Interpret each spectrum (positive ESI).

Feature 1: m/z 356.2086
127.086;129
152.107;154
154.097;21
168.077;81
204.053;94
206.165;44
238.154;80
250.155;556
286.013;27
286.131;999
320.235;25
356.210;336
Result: Formula: undetermined. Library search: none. RT 373 s.

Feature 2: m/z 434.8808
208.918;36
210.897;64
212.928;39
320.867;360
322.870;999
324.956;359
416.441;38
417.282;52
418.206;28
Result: Reads as inorganic or metal-containing ion. RT 378 s.

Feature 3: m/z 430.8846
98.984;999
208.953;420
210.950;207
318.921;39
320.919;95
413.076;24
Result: Reads as inorganic or metal-containing ion. RT 381 s.

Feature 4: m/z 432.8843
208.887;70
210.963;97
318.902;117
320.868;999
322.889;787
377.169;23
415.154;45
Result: Reads as inorganic or metal-containing ion. This scan alone may not settle the call. RT 390 s.

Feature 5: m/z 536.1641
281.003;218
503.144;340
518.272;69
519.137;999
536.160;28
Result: Reads as siloxane background ion. This scan alone may not settle the call. RT 391 s.

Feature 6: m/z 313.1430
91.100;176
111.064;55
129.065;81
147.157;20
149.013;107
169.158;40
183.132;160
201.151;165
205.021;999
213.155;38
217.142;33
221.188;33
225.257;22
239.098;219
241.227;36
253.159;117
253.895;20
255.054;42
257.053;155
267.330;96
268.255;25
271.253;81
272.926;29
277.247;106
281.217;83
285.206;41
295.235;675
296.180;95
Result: Tentative composition C19H21O4+. This scan alone may not settle the call. Some main peaks are unassigned, so the spectrum may be mixed. RT 394 s.

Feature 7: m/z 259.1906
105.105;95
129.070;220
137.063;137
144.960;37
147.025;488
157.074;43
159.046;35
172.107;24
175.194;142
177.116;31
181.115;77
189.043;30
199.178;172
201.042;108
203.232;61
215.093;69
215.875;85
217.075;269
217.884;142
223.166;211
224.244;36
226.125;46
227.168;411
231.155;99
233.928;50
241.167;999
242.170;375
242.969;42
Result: Tentative composition C14H27O4+. This scan alone may not settle the call. Some main peaks are unassigned, so the spectrum may be mixed. RT 399 s.

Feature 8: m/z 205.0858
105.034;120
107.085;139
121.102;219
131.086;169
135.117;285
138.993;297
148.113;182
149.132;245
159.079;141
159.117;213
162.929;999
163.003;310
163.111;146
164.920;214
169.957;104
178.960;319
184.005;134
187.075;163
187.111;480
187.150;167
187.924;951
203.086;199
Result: Tentative composition C12H13O3+. This spectrum alone may not be enough to confirm it. RT 400 s.

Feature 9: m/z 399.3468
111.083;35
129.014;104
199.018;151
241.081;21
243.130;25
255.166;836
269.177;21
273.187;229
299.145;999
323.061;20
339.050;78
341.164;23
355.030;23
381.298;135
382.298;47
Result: Composition C24H47O4+; not identified further. This scan alone may not settle the call. Some main peaks are unassigned, so the spectrum may be mixed. RT 403 s.

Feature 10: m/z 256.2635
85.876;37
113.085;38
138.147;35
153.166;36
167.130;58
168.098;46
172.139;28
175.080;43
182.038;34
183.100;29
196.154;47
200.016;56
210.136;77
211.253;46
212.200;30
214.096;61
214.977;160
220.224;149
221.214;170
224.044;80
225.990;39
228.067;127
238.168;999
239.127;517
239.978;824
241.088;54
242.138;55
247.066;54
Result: Tentative composition C16H34NO+. Some main peaks are unassigned, so the spectrum may be mixed. RT 404 s.

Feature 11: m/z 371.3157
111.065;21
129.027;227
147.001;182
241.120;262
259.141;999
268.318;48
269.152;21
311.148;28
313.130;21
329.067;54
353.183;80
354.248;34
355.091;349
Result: Composition C22H43O4+; not identified further. This scan alone may not settle the call. Some main peaks are unassigned, so the spectrum may be mixed. RT 408 s.

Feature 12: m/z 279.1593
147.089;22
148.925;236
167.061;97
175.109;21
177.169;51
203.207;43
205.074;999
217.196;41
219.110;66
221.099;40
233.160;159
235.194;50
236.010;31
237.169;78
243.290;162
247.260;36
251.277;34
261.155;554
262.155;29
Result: Composition C16H23O4+; not identified further. This scan alone may not settle the call. Some main peaks are unassigned, so the spectrum may be mixed. RT 409 s.

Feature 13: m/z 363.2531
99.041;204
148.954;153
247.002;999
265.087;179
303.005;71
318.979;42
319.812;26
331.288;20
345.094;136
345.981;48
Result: Tentative composition C22H35O4+. This scan alone may not settle the call. Some main peaks are unassigned, so the spectrum may be mixed. RT 410 s.

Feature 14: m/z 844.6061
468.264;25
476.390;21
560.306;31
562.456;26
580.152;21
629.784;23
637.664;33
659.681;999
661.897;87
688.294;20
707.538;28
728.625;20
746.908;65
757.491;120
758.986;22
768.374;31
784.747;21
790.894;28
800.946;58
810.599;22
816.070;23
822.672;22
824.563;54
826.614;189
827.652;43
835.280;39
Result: Tentative composition C46H87NO10P+. This scan alone may not settle the call. Some main peaks are unassigned, so the spectrum may be mixed. RT 412 s.

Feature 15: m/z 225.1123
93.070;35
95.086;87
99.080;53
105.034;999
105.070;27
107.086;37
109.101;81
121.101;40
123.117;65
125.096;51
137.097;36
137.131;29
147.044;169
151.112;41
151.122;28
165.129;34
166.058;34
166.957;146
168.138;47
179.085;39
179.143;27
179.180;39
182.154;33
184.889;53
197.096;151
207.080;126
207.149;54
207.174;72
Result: Tentative composition C12H17O4+. RT 412 s.
Fragment ions: 95.086: C7H11+ (C5H6O4 lost) | 99.080: C6H11O+ (C6H6O3 lost) | 105.034: C7H5O+ (C5H12O3 lost) | 109.101: C8H13+ (C4H4O4 lost) | 121.101: C9H13+ (C3H4O4 lost) | 123.117: C9H15+ (C3H2O4 lost) | 125.096: C8H13O+ (C4H4O3 lost) | 147.044: C9H7O2+ (C3H10O2 lost) | 151.112: C10H15O+ (C2H2O3 lost)

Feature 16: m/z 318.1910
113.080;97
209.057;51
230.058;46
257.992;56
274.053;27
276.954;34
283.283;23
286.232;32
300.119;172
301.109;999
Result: Tentative composition C15H28NO6+. This scan alone may not settle the call. Some main peaks are unassigned, so the spectrum may be mixed. RT 415 s.

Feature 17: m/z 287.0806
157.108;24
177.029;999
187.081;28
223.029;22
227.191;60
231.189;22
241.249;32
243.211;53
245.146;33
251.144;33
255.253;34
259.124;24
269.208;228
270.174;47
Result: Tentative composition C9H21O6P2+. This scan alone may not settle the call. Some main peaks are unassigned, so the spectrum may be mixed. RT 418 s.

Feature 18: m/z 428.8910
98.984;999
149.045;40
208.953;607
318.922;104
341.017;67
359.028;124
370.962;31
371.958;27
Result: Likely Tris(1,3-dichloro-2-propyl) phosphate, O=P(OC(CCl)CCl)(OC(CCl)CCl)OC(CCl)CCl or a close isomer (C9H15Cl6O4P, [M+H]+). Likely class: Organic phosphoric acids and derivatives. RT 418 s.
Fragment ions: 208.953: C3H8Cl2O4P+
Possible structures for C9H15Cl6O4P [M+H]+ (probability): Tris(1,3-dichloro-2-propyl) phosphate, O=P(OC(CCl)CCl)(OC(CCl)CCl)OC(CCl)CCl (0.40) | other (0.60)

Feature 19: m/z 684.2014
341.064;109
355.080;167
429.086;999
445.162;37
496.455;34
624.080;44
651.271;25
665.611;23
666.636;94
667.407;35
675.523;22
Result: Reads as siloxane background ion. RT 422 s.

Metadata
Organism or sample type: Homo sapiens
MS platform: LTQ Orbitrap Velos
Treatment: pandemic H1N1 influenza virus (Cal04)
Material: cultured lung cells, lipid extract
Strain: Calu-3
Extract: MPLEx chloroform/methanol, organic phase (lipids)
Time: 48 h
Method: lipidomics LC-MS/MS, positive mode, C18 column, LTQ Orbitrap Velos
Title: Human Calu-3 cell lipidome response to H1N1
Tags: omics, lipidomics, H7N9
MassIVE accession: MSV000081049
